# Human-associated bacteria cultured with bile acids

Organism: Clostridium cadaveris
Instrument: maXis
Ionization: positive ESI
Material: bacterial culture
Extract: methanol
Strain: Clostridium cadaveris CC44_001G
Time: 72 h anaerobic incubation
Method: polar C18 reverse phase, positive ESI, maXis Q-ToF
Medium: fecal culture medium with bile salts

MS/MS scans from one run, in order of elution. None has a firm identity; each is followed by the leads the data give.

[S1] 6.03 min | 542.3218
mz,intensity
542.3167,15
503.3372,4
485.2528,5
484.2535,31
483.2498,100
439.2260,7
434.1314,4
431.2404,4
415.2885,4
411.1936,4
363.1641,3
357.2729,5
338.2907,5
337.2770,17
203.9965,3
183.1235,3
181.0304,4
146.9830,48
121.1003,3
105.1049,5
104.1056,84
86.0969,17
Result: Likely formula C26H50NO7P ([M+Na]+, ion C26H50NNaO7P+).

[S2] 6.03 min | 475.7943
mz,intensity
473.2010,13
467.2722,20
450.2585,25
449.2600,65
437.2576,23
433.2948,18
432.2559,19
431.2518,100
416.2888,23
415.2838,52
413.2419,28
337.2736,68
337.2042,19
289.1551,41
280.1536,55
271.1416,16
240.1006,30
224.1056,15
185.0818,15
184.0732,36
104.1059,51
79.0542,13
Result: Low-mass fragments fit 79.0542 C6H7+.

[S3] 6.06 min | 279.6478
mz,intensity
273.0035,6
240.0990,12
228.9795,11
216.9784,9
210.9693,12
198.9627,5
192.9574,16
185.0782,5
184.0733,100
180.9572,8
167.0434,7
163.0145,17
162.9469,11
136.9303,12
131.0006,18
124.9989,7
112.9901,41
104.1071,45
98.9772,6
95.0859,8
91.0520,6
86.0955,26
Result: Not annotated.

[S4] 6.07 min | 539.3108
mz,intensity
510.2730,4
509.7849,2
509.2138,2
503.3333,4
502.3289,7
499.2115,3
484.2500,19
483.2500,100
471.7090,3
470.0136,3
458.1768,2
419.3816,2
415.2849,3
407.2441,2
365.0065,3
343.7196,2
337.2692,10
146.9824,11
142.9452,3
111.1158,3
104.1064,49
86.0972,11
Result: Precursor loses C4H8 to 483.2500. Low-mass fragments fit 104.1064 C5H14NO+, 86.0972 C5H12N+.

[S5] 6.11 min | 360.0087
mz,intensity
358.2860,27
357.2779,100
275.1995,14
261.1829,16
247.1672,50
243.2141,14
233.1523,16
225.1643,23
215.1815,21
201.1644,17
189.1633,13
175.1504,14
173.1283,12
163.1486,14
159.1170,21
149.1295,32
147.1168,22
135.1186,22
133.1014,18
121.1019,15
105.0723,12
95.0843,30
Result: Low-mass fragments fit 159.1170 C12H15+, 147.1168 C11H15+, 133.1014 C10H13+, 121.1019 C9H13+.

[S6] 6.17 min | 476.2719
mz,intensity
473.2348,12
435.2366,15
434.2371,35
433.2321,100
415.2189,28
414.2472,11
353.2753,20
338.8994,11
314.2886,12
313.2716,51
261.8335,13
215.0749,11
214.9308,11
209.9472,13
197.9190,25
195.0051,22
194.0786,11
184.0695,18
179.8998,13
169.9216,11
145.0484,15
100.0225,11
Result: Composition C21H44NNaO7P+; not identified further. This scan alone may not settle the call.

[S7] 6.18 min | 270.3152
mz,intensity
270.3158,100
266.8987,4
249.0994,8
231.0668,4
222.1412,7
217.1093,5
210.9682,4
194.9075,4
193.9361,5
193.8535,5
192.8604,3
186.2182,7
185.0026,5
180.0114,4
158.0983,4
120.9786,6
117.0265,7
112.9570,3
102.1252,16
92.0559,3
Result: Best ion formula, uncertain: C18H40N+.

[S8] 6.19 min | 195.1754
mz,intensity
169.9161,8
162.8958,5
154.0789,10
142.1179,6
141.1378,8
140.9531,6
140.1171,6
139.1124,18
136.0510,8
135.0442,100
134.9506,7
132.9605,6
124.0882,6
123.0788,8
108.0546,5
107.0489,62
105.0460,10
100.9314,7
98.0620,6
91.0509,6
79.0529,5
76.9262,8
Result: Composition C13H23O+; not identified further. This scan alone may not settle the call. Some main peaks are unassigned, so the spectrum may be mixed.

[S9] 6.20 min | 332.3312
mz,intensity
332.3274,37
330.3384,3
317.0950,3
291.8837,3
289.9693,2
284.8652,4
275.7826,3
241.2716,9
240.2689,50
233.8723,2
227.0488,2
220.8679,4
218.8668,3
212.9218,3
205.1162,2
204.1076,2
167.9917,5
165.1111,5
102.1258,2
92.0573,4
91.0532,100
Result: Tentatively Benzyl-dimethyl-tetradecylammonium, CCCCCCCCCCCCCC[N+](C)(C)Cc1ccccc1 or a related isomer (C23H42N, [M]+). Class: Benzene and substituted derivatives. This scan alone may not settle the call. Estimated probability 0.52.
Possible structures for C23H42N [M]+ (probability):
- Benzyl-dimethyl-tetradecylammonium, CCCCCCCCCCCCCC[N+](C)(C)Cc1ccccc1 (0.52)
- benzyl-dodecyl-methyl-propylazanium, CCCCCCCCCCCC[N+](C)(CCC)Cc1ccccc1 (0.08)
- something else (0.40)
Annotated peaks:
- 91.0532 C7H7+
- 240.2689 C16H34N+ loss of C7H8
- 332.3274 precursor

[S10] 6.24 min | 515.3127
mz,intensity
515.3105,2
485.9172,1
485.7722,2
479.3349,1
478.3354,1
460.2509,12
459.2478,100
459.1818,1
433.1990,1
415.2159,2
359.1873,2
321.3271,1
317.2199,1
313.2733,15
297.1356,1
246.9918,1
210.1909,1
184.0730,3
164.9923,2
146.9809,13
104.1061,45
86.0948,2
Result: Precursor loses C4H8 to 459.2478. Low-mass fragments fit 104.1061 C5H14NO+.

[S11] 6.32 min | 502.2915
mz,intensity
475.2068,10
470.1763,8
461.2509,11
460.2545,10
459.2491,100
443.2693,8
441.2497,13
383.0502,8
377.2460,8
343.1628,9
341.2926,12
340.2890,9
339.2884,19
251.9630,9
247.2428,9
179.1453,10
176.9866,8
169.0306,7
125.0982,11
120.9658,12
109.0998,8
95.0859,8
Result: Tentatively the lipid LPE 18:1 (C23H46NO7P, [M+Na]+). Estimated probability 0.66.
Annotated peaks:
- 95.0859 C7H11+
- 247.2428 C18H31+
- 343.1628 C15H29NaO5P+ loss of C8H17NO2
- 377.2460 C19H38O5P+ loss of C4H8NNaO2
- 459.2491 C21H41NaO7P+ loss of C2H5N

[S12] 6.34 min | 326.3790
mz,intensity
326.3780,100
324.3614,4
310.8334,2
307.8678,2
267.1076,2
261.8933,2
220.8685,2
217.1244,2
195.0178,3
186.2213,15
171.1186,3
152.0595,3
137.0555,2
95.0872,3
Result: Tentatively Didecyl-dimethylammonium, CCCCCCCCCC[N+](C)(C)CCCCCCCCCC or a related isomer (C22H48N, [M]+).

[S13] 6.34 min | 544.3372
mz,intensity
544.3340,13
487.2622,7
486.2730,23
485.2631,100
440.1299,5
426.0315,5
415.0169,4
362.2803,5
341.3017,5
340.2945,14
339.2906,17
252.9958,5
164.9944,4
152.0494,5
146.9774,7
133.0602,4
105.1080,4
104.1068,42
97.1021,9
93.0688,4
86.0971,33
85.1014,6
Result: Likely formula C26H52NO7P ([M+Na]+, ion C26H52NNaO7P+). Class: Glycerophospholipids. Estimated probability 0.82.
Annotated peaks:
- 85.1014 C6H13+
- 86.0971 C5H12N+
- 93.0688 C7H9+
- 104.1068 C5H14NO+
- 152.0494 C11H6N+
- 339.2906 C21H39O3+
- 485.2631 C23H43NaO7P+ loss of C3H9N
- 544.3340 precursor

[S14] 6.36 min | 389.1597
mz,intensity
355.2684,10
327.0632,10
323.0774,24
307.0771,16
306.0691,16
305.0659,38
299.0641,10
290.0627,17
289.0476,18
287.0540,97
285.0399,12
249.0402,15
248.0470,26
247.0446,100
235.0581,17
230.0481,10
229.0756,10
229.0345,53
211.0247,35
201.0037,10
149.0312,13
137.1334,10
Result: Not annotated.

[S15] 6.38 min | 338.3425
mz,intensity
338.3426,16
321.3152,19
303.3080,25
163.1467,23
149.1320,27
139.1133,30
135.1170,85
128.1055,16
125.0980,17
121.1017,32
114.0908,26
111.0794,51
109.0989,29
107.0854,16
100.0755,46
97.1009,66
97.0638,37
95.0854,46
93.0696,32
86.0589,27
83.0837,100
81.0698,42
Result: Composition C22H44NO+; not identified further. Class: Fatty Acyls. Estimated probability 1.00.
Annotated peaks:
- 81.0698 C6H9+
- 93.0696 C7H9+
- 95.0854 C7H11+
- 97.0638 C6H9O+
- 97.1009 C7H13+
- 100.0755 C5H10NO+
- 107.0854 C8H11+
- 111.0794 C7H11O+
- 114.0908 C6H12NO+
- 121.1017 C9H13+
- 135.1170 C10H15+
- 149.1320 C11H17+ loss of C11H27NO
- 321.3152 C22H41O+ loss of NH3
- 338.3426 precursor

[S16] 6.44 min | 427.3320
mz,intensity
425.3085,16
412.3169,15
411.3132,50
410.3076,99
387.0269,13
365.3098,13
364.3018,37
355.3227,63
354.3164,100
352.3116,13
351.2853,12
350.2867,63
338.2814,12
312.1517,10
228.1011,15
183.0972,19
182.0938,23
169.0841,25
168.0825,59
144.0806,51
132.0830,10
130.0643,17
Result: Best ion formula, uncertain: C27H43N2O2+. This scan alone may not settle the call. Estimated probability 0.83.
Annotated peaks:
- 130.0643 C9H8N+
- 144.0806 C10H10N+
- 228.1011 C14H14NO2+ loss of C13H29N
- 352.3116 C26H40+•
- 354.3164 C25H40N+ loss of C2H3NO2
- 355.3227 C25H41N+•
- 364.3018 C26H38N+ loss of CH5NO2
- 410.3076 C27H40NO2+ loss of NH3
- 411.3132 C27H41NO2+•

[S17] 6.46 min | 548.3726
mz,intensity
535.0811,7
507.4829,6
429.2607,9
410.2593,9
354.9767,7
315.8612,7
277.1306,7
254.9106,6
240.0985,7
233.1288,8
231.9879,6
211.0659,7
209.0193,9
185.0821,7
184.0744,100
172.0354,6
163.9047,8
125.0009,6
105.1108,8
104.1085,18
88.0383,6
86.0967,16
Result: Tentatively the lipid LPC 20:2 or its isomer PC O-20:2 (C28H54NO7P, [M+H]+). Estimated probability 0.59.
Annotated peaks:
- 86.0967 C5H12N+
- 88.0383 C3H6NO2+
- 184.0744 C12H10NO+
- 233.1288 C11H22O3P+
- 240.0985 C8H19NO5P+

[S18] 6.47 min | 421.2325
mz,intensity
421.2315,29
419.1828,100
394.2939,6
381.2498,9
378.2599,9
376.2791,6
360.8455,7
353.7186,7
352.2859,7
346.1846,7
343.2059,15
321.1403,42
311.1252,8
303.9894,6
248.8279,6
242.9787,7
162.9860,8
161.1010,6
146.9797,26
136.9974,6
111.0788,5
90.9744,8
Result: Best ion formula, uncertain: C18H39NaO7P+. Some main peaks are unassigned, so the spectrum may be mixed.

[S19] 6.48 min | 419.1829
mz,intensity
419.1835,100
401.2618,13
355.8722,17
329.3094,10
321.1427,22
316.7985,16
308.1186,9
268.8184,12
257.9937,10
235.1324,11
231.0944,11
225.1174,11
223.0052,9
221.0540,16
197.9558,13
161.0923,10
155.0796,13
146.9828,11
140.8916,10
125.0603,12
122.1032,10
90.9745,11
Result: Low-mass fragments fit 125.0603 C7H9O2+.

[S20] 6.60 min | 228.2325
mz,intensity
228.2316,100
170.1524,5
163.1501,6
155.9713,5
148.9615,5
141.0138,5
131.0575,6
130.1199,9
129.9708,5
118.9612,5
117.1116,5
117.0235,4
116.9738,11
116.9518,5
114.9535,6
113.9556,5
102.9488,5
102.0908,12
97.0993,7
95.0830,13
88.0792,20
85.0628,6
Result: Likely formula C14H29NO ([M+H]+, ion C14H30NO+).

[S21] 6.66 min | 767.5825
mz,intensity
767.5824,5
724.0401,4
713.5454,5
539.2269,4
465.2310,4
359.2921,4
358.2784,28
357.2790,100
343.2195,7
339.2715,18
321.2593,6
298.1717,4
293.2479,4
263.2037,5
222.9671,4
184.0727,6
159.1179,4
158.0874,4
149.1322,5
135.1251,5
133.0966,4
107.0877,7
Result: Likely formula C48H78O7 ([M+H]+, ion C48H79O7+). Class: Steroids and steroid derivatives. Estimated probability 0.81.
Possible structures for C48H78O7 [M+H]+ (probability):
- CC(CCC(=O)OC1CCC2(C)C(C1)CC(O)C1C2CCC2(C)C(C(C)CCC(=O)O)CCC12)C1CCC2C3C(O)CC4CC(O)CCC4(C)C3CCC12C (0.10)
- CC(CCC(=O)OC1CCC2(C)C(CCC3C2CC(O)C2(C)C(C(C)CCC(=O)O)CCC32)C1)C1CCC2C3CCC4CC(O)CCC4(C)C3CC(O)C12C (0.04)
- something else (0.86)
Annotated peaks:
- 149.1322 C11H17+
- 321.2593 C24H33+
- 357.2790 C24H37O2+
- 359.2921 C24H39O2+
- 767.5824 precursor

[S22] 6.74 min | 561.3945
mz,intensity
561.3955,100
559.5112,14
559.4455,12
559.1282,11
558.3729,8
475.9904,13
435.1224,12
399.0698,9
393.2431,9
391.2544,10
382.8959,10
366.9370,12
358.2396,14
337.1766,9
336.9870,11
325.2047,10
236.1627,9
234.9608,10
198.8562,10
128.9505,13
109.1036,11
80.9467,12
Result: Best ion formula, uncertain: C28H58NaO9+. This scan alone may not settle the call.
